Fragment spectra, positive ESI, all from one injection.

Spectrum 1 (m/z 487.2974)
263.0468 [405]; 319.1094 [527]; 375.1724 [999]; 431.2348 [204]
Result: Tentatively CC(C)(C)c1cc2c(c(C(C)(C)C)c1)OP(=O)(O)Oc1c(cc(C(C)(C)C)cc1C(C)(C)C)C2 (C29H43O4P, [M+H]+). Likely class: Organic phosphoric acids and derivatives. Confidence 0.54. Eluted at 333 s.
Peak formulas, by exact mass: m/z 263.0468 C13H12O4P+; m/z 319.1094 C17H20O4P+; m/z 375.1724 C21H28O4P+; m/z 431.2348 C25H36O4P+
Possible structures for C29H43O4P [M+H]+ (probability): CC(C)(C)c1cc2c(c(C(C)(C)C)c1)OP(=O)(O)Oc1c(cc(C(C)(C)C)cc1C(C)(C)C)C2: 54%; CC(C)(C)c1ccc2c(C(C)(C)C)c1Cc1c(C(C)(C)C)ccc(c1C(C)(C)C)OP(=O)(O)O2: 4%; COP1(=O)Oc2c(cc(C(C)(C)C)cc2C(C)(C)C)-c2cc(C(C)(C)C)cc(C(C)(C)C)c2O1: 4%; CC(C)(C)c1cc2c(c(C(C)(C)C)c1)Cc1c(cc(C(C)(C)C)cc1C(C)(C)C)OP(=O)(O)O2: 4%; something else: 34%

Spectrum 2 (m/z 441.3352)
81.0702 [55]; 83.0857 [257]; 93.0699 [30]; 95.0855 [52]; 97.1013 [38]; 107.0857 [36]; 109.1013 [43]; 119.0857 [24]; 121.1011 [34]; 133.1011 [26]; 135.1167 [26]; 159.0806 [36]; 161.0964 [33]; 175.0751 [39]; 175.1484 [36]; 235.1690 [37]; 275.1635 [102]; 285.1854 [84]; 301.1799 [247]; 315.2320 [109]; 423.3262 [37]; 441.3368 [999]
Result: Ion formula probably C27H46NaO3+. This scan alone may not settle the call. Confidence 0.70. Eluted at 337 s.
Peak formulas, by exact mass: m/z 81.0702 C6H9+; m/z 83.0857 C6H11+; m/z 93.0699 C7H9+; m/z 95.0855 C7H11+; m/z 97.1013 C7H13+; m/z 107.0857 C8H11+; m/z 109.1013 C8H13+; m/z 119.0857 C9H11+; m/z 121.1011 C9H13+; m/z 133.1011 C10H13+; m/z 135.1167 C10H15+; m/z 159.0806 C11H11O+; m/z 161.0964 C11H13O+; m/z 175.0751 C11H11O2+; m/z 175.1484 C13H19+; m/z 235.1690 C15H23O2+; m/z 315.2320 C21H31O2+; m/z 441.3368 precursor
Possible structures for C27H46O3 [M+Na]+ (probability): cholestan-6-oxo-3,5-diol (LMST01010126), CC(C)CCCC(C)C1CCC2C3CC(=O)C4(O)CC(O)CCC4(C)C3CCC12C: 14%; something else: 86%

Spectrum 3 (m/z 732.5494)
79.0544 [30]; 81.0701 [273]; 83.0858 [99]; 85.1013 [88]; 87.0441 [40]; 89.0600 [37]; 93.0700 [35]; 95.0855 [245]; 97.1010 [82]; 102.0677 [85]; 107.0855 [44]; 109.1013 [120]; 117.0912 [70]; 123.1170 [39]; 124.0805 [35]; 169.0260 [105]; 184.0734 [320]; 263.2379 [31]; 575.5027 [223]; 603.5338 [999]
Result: Low-mass fragments fit 117.0912 C6H13O2+, 109.1013 C8H13+, 97.1010 C7H13+, 95.0855 C7H11+, 85.1013 C6H13+, 83.0858 C6H11+, 81.0701 C6H9+. No formula scored well. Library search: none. Eluted at 332 s.

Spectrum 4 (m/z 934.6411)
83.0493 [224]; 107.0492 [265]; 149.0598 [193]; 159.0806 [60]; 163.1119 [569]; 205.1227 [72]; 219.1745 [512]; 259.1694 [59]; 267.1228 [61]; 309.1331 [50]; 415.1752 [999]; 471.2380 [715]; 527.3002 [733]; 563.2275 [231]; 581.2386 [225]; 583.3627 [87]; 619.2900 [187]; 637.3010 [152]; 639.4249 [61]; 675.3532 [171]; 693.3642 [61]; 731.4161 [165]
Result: [M+NH4]+ of C56H84O10, probably CC(C)(C)c1cc(CCC(=O)OCC(CO)(COC(=O)CCc2cc(C(C)(C)C)c(O)c(C(C)(C)C)c2)COC(=O)CCc2cc(C(C)(C)C)c(O)c(C(C)(C)C)c2)cc(C(C)(C)C)c1O. Confidence 0.75. Eluted at 358 s.
Peak formulas, by exact mass: m/z 83.0493 C5H7O+; m/z 107.0492 C7H7O+ hydroxybenzyl; m/z 149.0598 C9H9O2+; m/z 159.0806 C11H11O+; m/z 163.1119 C11H15O+; m/z 205.1227 C13H17O2+; m/z 219.1745 C15H23O+ (piece *Cc1cc(C(C)(C)C)c(O)c(C(C)(C)C)c1); m/z 259.1694 C17H23O2+; m/z 267.1228 C14H19O5+; m/z 309.1331 C16H21O6+; m/z 415.1752 C23H27O7+; m/z 471.2380 C27H35O7+; m/z 527.3002 C31H43O7+; m/z 581.2386 C32H37O10+; m/z 583.3627 C35H51O7+; m/z 637.3010 C36H45O10+; m/z 639.4249 C39H59O7+; m/z 693.3642 C40H53O10+
Possible structures for C56H84O10 [M+NH4]+ (probability): CC(C)(C)c1cc(CCC(=O)OCC(CO)(COC(=O)CCc2cc(C(C)(C)C)c(O)c(C(C)(C)C)c2)COC(=O)CCc2cc(C(C)(C)C)c(O)c(C(C)(C)C)c2)cc(C(C)(C)C)c1O: 75%; something else: 25%

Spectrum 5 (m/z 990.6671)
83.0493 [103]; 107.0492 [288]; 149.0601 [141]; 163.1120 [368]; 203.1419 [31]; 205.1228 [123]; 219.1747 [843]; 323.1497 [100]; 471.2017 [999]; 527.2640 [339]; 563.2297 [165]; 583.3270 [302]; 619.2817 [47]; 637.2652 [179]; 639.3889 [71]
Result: Low-mass fragments fit 163.1120 C11H15O+, 107.0492 C7H7O+, 83.0493 C5H7O+. No formula scored well. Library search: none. Eluted at 366 s.

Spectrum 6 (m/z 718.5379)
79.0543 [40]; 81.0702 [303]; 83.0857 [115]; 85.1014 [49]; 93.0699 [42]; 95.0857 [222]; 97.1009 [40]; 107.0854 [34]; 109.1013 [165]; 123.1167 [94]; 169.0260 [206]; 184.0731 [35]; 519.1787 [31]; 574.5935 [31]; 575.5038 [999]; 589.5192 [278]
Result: Tentatively 1-palmitoyl-2-linoleoyl-glycero-3-phosphoethanol, CCCCCC=CCC=CCCCCCCCC(=O)OC(COC(=O)CCCCCCCCCCCCCCC)COP(=O)(O)OCC or a related isomer (C39H73O8P, [M+NH4]+). Likely class: Glycerophospholipids. Confidence 0.63. Eluted at 349 s.
Peak formulas, by exact mass: m/z 81.0702 C6H9+; m/z 83.0857 C6H11+; m/z 85.1014 C6H13+; m/z 93.0699 C7H9+; m/z 95.0857 C7H11+; m/z 109.1013 C8H13+; m/z 123.1167 C9H15+; m/z 169.0260 C4H10O5P+; m/z 575.5038 C37H67O4+; m/z 589.5192 C38H69O4+
Possible structures for C39H73O8P [M+NH4]+ (probability): 1-palmitoyl-2-linoleoyl-glycero-3-phosphoethanol, CCCCCC=CCC=CCCCCCCCC(=O)OC(COC(=O)CCCCCCCCCCCCCCC)COP(=O)(O)OCC: 63%; CCCCCC=CCC=CCCCCCCCC(=O)OCC(COP(=O)(O)OCC)OC(=O)CCCCCCCCCCCCCCC: 10%; CCCCCCCC=CCCCCCCCC(=O)OCC(COP(=O)(O)OCC)OC(=O)CCCCCCCC=CCCCCCCC: 3%; something else: 24%

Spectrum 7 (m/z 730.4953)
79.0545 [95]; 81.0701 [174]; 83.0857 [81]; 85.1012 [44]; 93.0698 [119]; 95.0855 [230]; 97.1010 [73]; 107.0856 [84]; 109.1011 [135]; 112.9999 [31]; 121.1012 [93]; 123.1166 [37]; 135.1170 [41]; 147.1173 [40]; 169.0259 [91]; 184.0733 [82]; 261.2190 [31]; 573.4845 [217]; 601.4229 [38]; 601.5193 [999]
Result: Low-mass fragments fit 121.1012 C9H13+, 109.1011 C8H13+, 107.0856 C8H11+, 97.1010 C7H13+, 95.0855 C7H11+, 93.0698 C7H9+, 83.0857 C6H11+, 81.0701 C6H9+, 79.0545 C6H7+. No formula scored well. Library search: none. Eluted at 344 s.

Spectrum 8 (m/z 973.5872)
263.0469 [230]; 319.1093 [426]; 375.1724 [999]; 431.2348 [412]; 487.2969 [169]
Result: Ion formula probably C58H87O8P2+. Confidence 0.83. Eluted at 334 s.
Peak formulas, by exact mass: m/z 263.0469 C13H12O4P+; m/z 319.1093 C17H20O4P+; m/z 375.1724 C21H28O4P+; m/z 431.2348 C25H36O4P+
Possible structures for C29H43O4P [2M+H]+ (probability): CC(C)(C)c1cc2c(c(C(C)(C)C)c1)OP(=O)(O)Oc1c(cc(C(C)(C)C)cc1C(C)(C)C)C2: 30%; something else: 70%

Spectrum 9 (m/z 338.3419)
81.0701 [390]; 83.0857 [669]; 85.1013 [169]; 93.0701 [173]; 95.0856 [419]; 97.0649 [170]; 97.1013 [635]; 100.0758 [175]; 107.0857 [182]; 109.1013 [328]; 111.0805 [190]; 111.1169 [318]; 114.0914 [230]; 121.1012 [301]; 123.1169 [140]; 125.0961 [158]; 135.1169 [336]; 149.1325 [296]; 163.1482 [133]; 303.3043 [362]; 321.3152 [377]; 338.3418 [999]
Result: Ion C22H44NO+, likely [M+H]+ of C22H43NO; structure open. Likely class: Fatty Acyls. Confidence 0.98. Eluted at 371 s.
Peak formulas, by exact mass: m/z 81.0701 C6H9+; m/z 83.0857 C6H11+; m/z 85.1013 C6H13+; m/z 93.0701 C7H9+; m/z 95.0856 C7H11+; m/z 97.0649 C6H9O+; m/z 97.1013 C7H13+; m/z 100.0758 C5H10NO+; m/z 107.0857 C8H11+; m/z 109.1013 C8H13+; m/z 111.0805 C7H11O+; m/z 111.1169 C8H15+; m/z 114.0914 C6H12NO+; m/z 121.1012 C9H13+; m/z 123.1169 C9H15+; m/z 125.0961 C8H13O+; m/z 135.1169 C10H15+; m/z 149.1325 C11H17+; m/z 163.1482 C12H19+; m/z 303.3043 C22H39+; m/z 321.3152 C22H41O+; m/z 338.3418 precursor

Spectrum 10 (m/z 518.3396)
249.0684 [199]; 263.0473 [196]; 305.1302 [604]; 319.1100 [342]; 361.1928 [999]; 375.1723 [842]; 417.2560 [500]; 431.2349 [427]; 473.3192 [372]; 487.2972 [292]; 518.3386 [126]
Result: Precursor loses CH5N to 487.2972, CH3NO to 473.3192. Ranked ion formulas (unconfirmed): C30H49NO4P+ (score 0.36, explains 89%). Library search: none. Eluted at 356 s.

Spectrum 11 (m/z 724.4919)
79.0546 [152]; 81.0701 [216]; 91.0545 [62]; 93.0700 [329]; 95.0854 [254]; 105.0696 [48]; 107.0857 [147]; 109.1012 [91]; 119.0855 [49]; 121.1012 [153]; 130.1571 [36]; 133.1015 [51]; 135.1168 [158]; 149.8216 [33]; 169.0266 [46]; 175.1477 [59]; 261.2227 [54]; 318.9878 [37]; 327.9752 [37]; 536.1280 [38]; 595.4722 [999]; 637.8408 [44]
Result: [M+NH4]+ of C40H67O8P; probably CCC=CCC=CCC=CCCCCCCCC(=O)OCC(COP(=O)(O)OC)OC(=O)CCCCCCCC=CCC=CCC=CCC or a near isomer. Confidence 0.78. Eluted at 381 s.
Peak formulas, by exact mass: m/z 79.0546 C6H7+; m/z 81.0701 C6H9+; m/z 91.0545 C7H7+; m/z 93.0700 C7H9+; m/z 95.0854 C7H11+; m/z 105.0696 C8H9+; m/z 107.0857 C8H11+; m/z 109.1012 C8H13+; m/z 119.0855 C9H11+; m/z 121.1012 C9H13+; m/z 133.1015 C10H13+; m/z 135.1168 C10H15+; m/z 169.0266 C4H10O5P+; m/z 175.1477 C13H19+
Possible structures for C40H67O8P [M+NH4]+ (probability): CCC=CCC=CCC=CCCCCCCCC(=O)OCC(COP(=O)(O)OC)OC(=O)CCCCCCCC=CCC=CCC=CCC: 78%; something else: 22%

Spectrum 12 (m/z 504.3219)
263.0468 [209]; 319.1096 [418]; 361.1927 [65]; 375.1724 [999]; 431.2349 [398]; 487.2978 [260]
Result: Tentatively CC(C)(C)c1cc2c(c(C(C)(C)C)c1)OP(=O)(O)Oc1c(cc(C(C)(C)C)cc1C(C)(C)C)C2 (C29H43O4P, [M+NH4]+). Confidence 0.63. Eluted at 357 s.
Peak formulas, by exact mass: m/z 263.0468 C13H12O4P+; m/z 319.1096 C17H20O4P+; m/z 361.1927 C21H30O3P+; m/z 375.1724 C21H28O4P+; m/z 431.2349 C25H36O4P+; m/z 487.2978 C29H44O4P+
Possible structures for C29H43O4P [M+NH4]+ (probability): CC(C)(C)c1cc2c(c(C(C)(C)C)c1)OP(=O)(O)Oc1c(cc(C(C)(C)C)cc1C(C)(C)C)C2: 63%; something else: 37%

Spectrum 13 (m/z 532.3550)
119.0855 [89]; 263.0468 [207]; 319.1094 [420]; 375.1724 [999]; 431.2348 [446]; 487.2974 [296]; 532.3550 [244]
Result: Precursor loses C2H7N to 487.2974. Low-mass fragments fit 119.0855 C9H11+. Ranked ion formulas (unconfirmed): C31H51NO4P+ (score 0.32, explains 96%). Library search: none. Eluted at 336 s.

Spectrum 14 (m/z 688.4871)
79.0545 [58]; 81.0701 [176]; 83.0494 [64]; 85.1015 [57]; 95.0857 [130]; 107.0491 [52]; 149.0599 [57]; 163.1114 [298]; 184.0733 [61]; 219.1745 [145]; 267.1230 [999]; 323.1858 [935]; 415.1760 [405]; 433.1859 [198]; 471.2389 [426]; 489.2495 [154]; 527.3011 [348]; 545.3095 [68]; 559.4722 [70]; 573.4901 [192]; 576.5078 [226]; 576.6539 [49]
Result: Low-mass fragments fit 107.0491 C7H7O+, 95.0857 C7H11+, 85.1015 C6H13+, 83.0494 C5H7O+, 81.0701 C6H9+, 79.0545 C6H7+. No formula scored well. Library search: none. Eluted at 335 s.

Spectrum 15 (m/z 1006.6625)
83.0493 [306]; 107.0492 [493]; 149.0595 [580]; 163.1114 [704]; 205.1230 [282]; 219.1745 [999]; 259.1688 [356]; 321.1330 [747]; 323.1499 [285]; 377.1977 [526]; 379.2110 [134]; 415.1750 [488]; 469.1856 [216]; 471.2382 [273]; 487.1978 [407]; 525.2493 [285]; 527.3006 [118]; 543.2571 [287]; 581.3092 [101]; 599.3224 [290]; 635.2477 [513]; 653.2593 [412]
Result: Ion formula probably C59H92NO12+. Confidence 0.58. Eluted at 355 s.
Peak formulas, by exact mass: m/z 83.0493 C5H7O+; m/z 107.0492 C7H7O+; m/z 149.0595 C9H9O2+; m/z 163.1114 C11H15O+; m/z 205.1230 C13H17O2+; m/z 219.1745 C15H23O+; m/z 259.1688 C17H23O2+; m/z 321.1330 C17H21O6+; m/z 323.1499 C17H23O6+; m/z 377.1977 C21H29O6+; m/z 379.2110 C21H31O6+; m/z 415.1750 C23H27O7+; m/z 469.1856 C26H29O8+; m/z 471.2382 C27H35O7+; m/z 487.1978 C26H31O9+; m/z 581.3092 C34H45O8+; m/z 599.3224 C34H47O9+; m/z 653.2593 C35H41O12+
Possible structures for C59H88O12 [M+NH4]+ (probability): CC(C)(C)c1cc(CCC(=O)OCC(COC(=O)CCO)(COC(=O)CCc2cc(C(C)(C)C)c(O)c(C(C)(C)C)c2)COC(=O)CCc2cc(C(C)(C)C)c(O)c(C(C)(C)C)c2)cc(C(C)(C)C)c1O (in silico): 10%; something else: 90%

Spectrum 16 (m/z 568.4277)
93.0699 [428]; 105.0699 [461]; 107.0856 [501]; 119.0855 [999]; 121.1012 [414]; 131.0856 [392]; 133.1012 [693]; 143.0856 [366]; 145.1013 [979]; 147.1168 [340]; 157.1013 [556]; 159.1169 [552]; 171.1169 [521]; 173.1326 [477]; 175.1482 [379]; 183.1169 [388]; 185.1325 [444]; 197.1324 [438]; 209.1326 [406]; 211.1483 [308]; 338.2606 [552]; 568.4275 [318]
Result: Low-mass fragments fit 173.1326 C13H17+, 171.1169 C13H15+, 159.1169 C12H15+, 157.1013 C12H13+, 147.1168 C11H15+, 145.1013 C11H13+, 143.0856 C11H11+, 133.1012 C10H13+, 131.0856 C10H11+, 121.1012 C9H13+, 119.0855 C9H11+, 107.0856 C8H11+, 105.0699 C8H9+, 93.0699 C7H9+. Ranked ion formulas (unconfirmed): C36H59NO2P+ (score 0.09, explains 100%). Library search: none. Eluted at 359 s.

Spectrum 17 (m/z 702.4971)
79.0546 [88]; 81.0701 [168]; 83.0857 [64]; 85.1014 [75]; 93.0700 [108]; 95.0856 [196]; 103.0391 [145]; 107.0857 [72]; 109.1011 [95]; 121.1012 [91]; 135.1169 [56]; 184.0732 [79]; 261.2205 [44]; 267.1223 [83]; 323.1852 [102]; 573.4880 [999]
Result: Low-mass fragments fit 135.1169 C10H15+, 121.1012 C9H13+, 109.1011 C8H13+, 107.0857 C8H11+, 103.0391 C4H7O3+, 95.0856 C7H11+, 93.0700 C7H9+, 85.1014 C6H13+, 83.0857 C6H11+, 81.0701 C6H9+, 79.0546 C6H7+. Ranked ion formulas (unconfirmed): C41H68NO8+ (score 0.30, explains 95%); C38H72NO8S+ (score 0.27, explains 95%). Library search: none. Eluted at 335 s.

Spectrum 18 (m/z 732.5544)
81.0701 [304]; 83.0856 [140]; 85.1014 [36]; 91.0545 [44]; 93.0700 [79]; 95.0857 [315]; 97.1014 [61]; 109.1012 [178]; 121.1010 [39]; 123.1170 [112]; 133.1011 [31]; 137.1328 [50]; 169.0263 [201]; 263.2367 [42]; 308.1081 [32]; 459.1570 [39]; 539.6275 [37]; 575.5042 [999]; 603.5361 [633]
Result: Ion C40H79NO8P+, likely [M+NH4]+ of C40H75O8P; structure open. Likely class: Glycerophospholipids. Confidence 0.98. Eluted at 390 s.
Peak formulas, by exact mass: m/z 81.0701 C6H9+; m/z 83.0856 C6H11+; m/z 91.0545 C7H7+; m/z 93.0700 C7H9+; m/z 95.0857 C7H11+; m/z 97.1014 C7H13+; m/z 109.1012 C8H13+; m/z 123.1170 C9H15+; m/z 137.1328 C10H17+; m/z 169.0263 C4H10O5P+; m/z 263.2367 C18H31O+; m/z 575.5042 C37H67O4+; m/z 603.5361 C39H71O4+
Possible structures for C40H75O8P [M+NH4]+ (probability): CCCCCC=CCC=CCCCCCCCC(=O)OC(COC(=O)CCCCCCCCCCCCCCC)COP(=O)(O)OCCC: 30%; CCCCCC=CCC=CCCCCCCCCCC(=O)OC(COC(=O)CCCCCCCCCCCCCCC)COP(=O)(O)OC: 15%; CCCCCCCCC=CCCCCCCCC(=O)OCC(COP(=O)(O)OC)OC(=O)CCCCCCCC=CCCCCCCCC: 12%; something else: 43%

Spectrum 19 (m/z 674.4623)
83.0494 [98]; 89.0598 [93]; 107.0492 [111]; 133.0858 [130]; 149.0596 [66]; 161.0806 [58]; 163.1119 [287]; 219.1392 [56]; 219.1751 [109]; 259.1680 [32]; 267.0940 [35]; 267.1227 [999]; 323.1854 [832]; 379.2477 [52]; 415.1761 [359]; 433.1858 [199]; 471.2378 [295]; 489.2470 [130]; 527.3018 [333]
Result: [M+NH4]+ of C39H60O8, probably CC(C)(C)c1cc(CCC(=O)OCC(CO)(CO)COC(=O)CCc2cc(C(C)(C)C)c(O)c(C(C)(C)C)c2)cc(C(C)(C)C)c1O. Confidence 0.77. Eluted at 337 s.
Peak formulas, by exact mass: m/z 83.0494 C5H7O+; m/z 107.0492 C7H7O+ hydroxybenzyl; m/z 149.0596 C9H9O2+; m/z 161.0806 C7H13O4+; m/z 163.1119 C11H15O+; m/z 219.1751 C15H23O+ (piece *Cc1cc(C(C)(C)C)c(O)c(C(C)(C)C)c1); m/z 267.1227 C14H19O5+; m/z 323.1854 C18H27O5+; m/z 379.2477 C22H35O5+; m/z 433.1858 C23H29O8+; m/z 489.2470 C27H37O8+
Possible structures for C39H60O8 [M+NH4]+ (probability): CC(C)(C)c1cc(CCC(=O)OCC(CO)(CO)COC(=O)CCc2cc(C(C)(C)C)c(O)c(C(C)(C)C)c2)cc(C(C)(C)C)c1O: 77%; something else: 23%

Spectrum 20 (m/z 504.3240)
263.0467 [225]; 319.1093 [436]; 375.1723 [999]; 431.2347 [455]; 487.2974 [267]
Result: Tentatively CC(C)(C)c1cc2c(c(C(C)(C)C)c1)OP(=O)(O)Oc1c(cc(C(C)(C)C)cc1C(C)(C)C)C2 (C29H43O4P, [M+NH4]+). Confidence 0.63. Eluted at 333 s.
Peak formulas, by exact mass: m/z 263.0467 C13H12O4P+; m/z 319.1093 C17H20O4P+; m/z 375.1723 C21H28O4P+; m/z 431.2347 C25H36O4P+; m/z 487.2974 C29H44O4P+
Possible structures for C29H43O4P [M+NH4]+ (probability): CC(C)(C)c1cc2c(c(C(C)(C)C)c1)OP(=O)(O)Oc1c(cc(C(C)(C)C)cc1C(C)(C)C)C2: 63%; something else: 37%

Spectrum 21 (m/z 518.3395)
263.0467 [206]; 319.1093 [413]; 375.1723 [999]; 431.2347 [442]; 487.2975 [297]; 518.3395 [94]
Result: Precursor loses CH5N to 487.2975. Ranked ion formulas (unconfirmed): C30H49NO4P+ (score 0.35, explains 100%). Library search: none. Eluted at 334 s.

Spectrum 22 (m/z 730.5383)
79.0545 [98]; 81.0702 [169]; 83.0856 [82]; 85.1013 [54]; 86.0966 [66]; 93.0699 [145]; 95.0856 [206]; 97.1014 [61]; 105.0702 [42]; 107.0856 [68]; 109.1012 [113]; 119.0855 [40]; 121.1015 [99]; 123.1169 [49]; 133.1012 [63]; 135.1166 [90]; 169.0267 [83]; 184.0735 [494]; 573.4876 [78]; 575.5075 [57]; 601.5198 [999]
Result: Ion C40H77NO8P+, likely [M+H]+ of C40H76NO8P; structure open. Likely class: Glycerophospholipids. Confidence 0.90. Eluted at 334 s.
Peak formulas, by exact mass: m/z 79.0545 C6H7+; m/z 81.0702 C6H9+; m/z 83.0856 C6H11+; m/z 85.1013 C6H13+; m/z 86.0966 C5H12N+; m/z 93.0699 C7H9+; m/z 95.0856 C7H11+; m/z 97.1014 C7H13+; m/z 105.0702 C8H9+; m/z 107.0856 C8H11+; m/z 109.1012 C8H13+; m/z 119.0855 C9H11+; m/z 121.1015 C9H13+; m/z 123.1169 C9H15+; m/z 133.1012 C10H13+; m/z 135.1166 C10H15+; m/z 169.0267 C4H10O5P+; m/z 184.0735 C5H15NO4P+; m/z 573.4876 C37H65O4+; m/z 601.5198 C39H69O4+
Possible structures for C40H73O8P [M+NH4]+ (probability): CCC=CCC=CCC=CCCCCCCCC(=O)OC(COC(=O)CCCCCCCCCCCCCCCCC)COP(=O)(O)OC: 19%; something else: 81%

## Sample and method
Species: Cucumis melo
Acquired on: Q Exactive
Study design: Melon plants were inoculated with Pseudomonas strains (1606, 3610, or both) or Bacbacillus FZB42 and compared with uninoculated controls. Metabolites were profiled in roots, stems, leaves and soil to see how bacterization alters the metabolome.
Material: root
Treatment: Pseudomonas 3610
Data set: bacterized plants
